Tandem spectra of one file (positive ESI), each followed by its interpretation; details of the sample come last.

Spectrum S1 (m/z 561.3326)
peaks = [(121.1014, 2), (135.1168, 4), (159.1173, 3, "C12H15+"), (161.1331, 2, "C12H17+"), (185.1324, 2, "C14H17+"), (194.0812, 22, "C10H12NO3+"), (195.0851, 3), (231.1382, 3, "C15H19O2+"), (242.1540, 4, "C16H20NO+"), (286.1803, 4, "C18H24NO2+"), (288.1595, 11, "C17H22NO3+"), (289.0821, 11, "C14H13N2O5+"), (289.1629, 2), (290.0855, 2), (379.2018, 2, "C23H27N2O3+"), (381.2178, 2, "C23H29N2O3+"), (411.1915, 2, "C23H27N2O5+"), (425.2076, 17, "C24H29N2O5+"), (426.2110, 5), (533.3379, 3, "C33H45N2O4+ loss of CO"), (559.3174, 8), (561.3323, 100, "C34H45N2O5+ precursor")]
Call: Tentative composition C34H45N2O5+. Confidence 0.59. RT 8.7 min.

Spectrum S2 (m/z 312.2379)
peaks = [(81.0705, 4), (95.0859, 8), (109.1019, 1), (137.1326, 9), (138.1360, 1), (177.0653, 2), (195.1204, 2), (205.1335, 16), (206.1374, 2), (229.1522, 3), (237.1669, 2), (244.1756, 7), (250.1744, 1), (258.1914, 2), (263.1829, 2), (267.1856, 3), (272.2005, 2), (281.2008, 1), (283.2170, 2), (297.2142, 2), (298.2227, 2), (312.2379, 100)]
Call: Mass differences fit C5H8 to 244.1756. By mass alone: 95.0859 C7H11+, 81.0705 C6H9+. Formula: undetermined. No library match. RT 8.7 min.

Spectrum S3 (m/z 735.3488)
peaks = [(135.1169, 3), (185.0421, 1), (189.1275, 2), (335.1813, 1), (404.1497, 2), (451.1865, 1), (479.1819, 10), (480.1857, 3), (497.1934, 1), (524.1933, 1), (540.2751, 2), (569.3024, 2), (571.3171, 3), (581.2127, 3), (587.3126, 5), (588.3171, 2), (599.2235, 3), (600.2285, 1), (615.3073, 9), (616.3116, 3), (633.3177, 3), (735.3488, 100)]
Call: Ranked ion formulas (unconfirmed): C40H51N2O11+ (score 0.24, explains 93%). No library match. RT 8.7 min.

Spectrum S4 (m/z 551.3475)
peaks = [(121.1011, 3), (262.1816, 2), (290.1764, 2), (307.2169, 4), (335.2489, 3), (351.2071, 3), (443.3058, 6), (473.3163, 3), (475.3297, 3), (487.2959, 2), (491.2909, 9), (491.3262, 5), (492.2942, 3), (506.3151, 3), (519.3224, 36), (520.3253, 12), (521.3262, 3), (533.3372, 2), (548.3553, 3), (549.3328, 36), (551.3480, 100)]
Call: Tentative composition C36H52ClS+. A better scan would help confirm this. RT 8.7 min.

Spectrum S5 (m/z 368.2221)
peaks = [(91.0551, 3, "C7H7+"), (93.0703, 6, "C7H9+"), (103.0548, 3, "C8H7+"), (107.0494, 3, "C7H7O+"), (110.0600, 2, "C6H8NO+"), (119.0861, 5, "C9H11+"), (121.0651, 39, "C8H9O+"), (121.1011, 6), (122.0684, 3), (135.1168, 3), (136.0751, 3, "C8H10NO+"), (173.1321, 4, "C13H17+"), (185.1332, 3, "C14H17+"), (187.1479, 2, "C14H19+"), (203.1427, 3, "C14H19O+"), (230.1542, 4, "C15H20NO+"), (231.1377, 6, "C15H19O2+"), (248.1653, 5, "C15H22NO2+"), (320.1865, 3), (350.2126, 3, "C23H28NO2+ loss of H2O"), (366.2905, 4), (368.2225, 100, "C23H30NO3+ precursor")]
Call: Tentative composition C23H30NO3+. Confidence 0.84. RT 8.7 min.

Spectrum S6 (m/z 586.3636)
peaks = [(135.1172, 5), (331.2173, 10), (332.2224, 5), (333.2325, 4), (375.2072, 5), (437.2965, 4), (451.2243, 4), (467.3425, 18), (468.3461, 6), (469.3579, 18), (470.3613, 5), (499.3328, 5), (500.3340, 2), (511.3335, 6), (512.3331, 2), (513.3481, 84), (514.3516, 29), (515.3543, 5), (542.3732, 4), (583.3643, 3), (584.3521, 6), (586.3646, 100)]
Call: Ranked ion formulas (unconfirmed): C34H53NO5P+ (score 0.12, explains 84%). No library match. RT 8.8 min.

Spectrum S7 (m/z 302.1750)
peaks = [(93.0699, 8, "C7H9+"), (105.0704, 8, "C8H9+"), (107.0859, 7, "C8H11+"), (119.0860, 7, "C9H11+"), (121.1011, 8), (138.0552, 5, "C7H8NO2+"), (147.1172, 5, "C11H15+"), (185.1322, 7, "C14H17+"), (214.1585, 4, "C15H20N+ loss of C3H4O3"), (228.1739, 5, "C16H22N+ loss of C2H2O3"), (236.1787, 6), (242.1542, 41, "C16H20NO+ loss of C2H4O2"), (243.1567, 5), (244.1689, 11, "C16H22NO+ loss of C2H2O2"), (256.1331, 7, "C16H18NO2+ loss of C2H6O"), (256.1706, 14, "C17H22NO+ loss of CH2O2"), (272.1648, 27, "C17H22NO2+ loss of CH2O"), (273.1691, 6), (300.1595, 48), (302.1754, 100, "C18H24NO3+ precursor")]
Call: Ion C18H24NO3+, likely [M+H]+ of C18H23NO3; structure open. Confidence 0.92. RT 8.8 min.

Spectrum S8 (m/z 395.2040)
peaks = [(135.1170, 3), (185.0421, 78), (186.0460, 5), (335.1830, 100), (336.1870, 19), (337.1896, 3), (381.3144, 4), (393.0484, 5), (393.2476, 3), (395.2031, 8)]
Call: Mass differences fit C2H4O2 to 335.1830. Ranked ion formulas (unconfirmed): C19H32NaO7+ (score 0.08, explains 66%). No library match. RT 8.8 min.

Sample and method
Organism or sample type: Dysidea (sponge)
Preparation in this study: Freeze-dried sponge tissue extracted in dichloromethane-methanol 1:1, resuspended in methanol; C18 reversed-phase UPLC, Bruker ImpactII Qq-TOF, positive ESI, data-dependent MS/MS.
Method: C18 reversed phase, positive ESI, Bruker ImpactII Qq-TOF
Extract: dichloromethane-methanol (1:1)
Setting: Solomon Islands
Material: frozen sponge tissue
Title: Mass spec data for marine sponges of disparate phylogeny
Keywords: Marine sponge, Natural products
